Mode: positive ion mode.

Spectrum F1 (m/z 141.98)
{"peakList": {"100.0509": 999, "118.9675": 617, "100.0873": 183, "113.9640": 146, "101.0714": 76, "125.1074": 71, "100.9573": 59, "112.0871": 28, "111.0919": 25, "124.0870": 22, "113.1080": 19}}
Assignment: No confident formula. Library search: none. RT 10.3 min.

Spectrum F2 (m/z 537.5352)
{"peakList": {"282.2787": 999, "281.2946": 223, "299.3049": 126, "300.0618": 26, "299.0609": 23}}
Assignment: No confident formula. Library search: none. RT 10.3 min.

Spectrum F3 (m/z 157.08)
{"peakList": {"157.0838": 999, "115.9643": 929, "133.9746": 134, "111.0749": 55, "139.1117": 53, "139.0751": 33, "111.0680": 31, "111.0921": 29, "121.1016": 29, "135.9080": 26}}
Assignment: Ion formula probably C6H10N3O2+. What was isolated is the M+1 isotope of that ion. RT 10.3 min.

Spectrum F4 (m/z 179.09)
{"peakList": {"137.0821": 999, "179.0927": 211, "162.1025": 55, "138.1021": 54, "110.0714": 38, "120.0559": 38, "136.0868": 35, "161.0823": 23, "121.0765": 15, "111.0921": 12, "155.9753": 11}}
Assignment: Low-mass fragments fit 137.0821 C6H9N4+. No confident formula. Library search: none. RT 10.3 min.

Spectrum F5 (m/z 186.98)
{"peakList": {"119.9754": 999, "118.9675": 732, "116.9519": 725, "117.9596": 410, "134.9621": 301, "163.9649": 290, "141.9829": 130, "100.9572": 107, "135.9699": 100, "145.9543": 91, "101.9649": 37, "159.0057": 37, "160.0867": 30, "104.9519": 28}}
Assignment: Likely inorganic or metal-containing ion. RT 10.3 min.

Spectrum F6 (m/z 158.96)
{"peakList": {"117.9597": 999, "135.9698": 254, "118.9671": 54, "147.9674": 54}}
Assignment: Likely inorganic or metal-containing ion. This scan alone may not settle the call. RT 10.3 min.

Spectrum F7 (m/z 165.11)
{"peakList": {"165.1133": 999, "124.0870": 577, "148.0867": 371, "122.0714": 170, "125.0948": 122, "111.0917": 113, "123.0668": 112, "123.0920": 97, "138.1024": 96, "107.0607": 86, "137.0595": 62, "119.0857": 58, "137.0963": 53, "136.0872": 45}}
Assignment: Low-mass fragments fit 111.0917 C6H11N2+. No confident formula. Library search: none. RT 10.3 min.

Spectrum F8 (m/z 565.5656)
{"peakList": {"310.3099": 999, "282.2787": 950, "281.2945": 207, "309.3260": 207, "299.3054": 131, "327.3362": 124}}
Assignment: No confident formula. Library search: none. RT 10.3 min.

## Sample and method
Listed for the study as a whole: Homo sapiens, Felis catus
MS platform: qExactive
Study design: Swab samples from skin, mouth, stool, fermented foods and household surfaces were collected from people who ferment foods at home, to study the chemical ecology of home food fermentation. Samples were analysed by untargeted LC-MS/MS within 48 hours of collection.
Extract: 70% methanol swab extract
Method: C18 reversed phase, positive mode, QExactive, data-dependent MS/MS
Data set: Fermentation Festival Samples GNPS
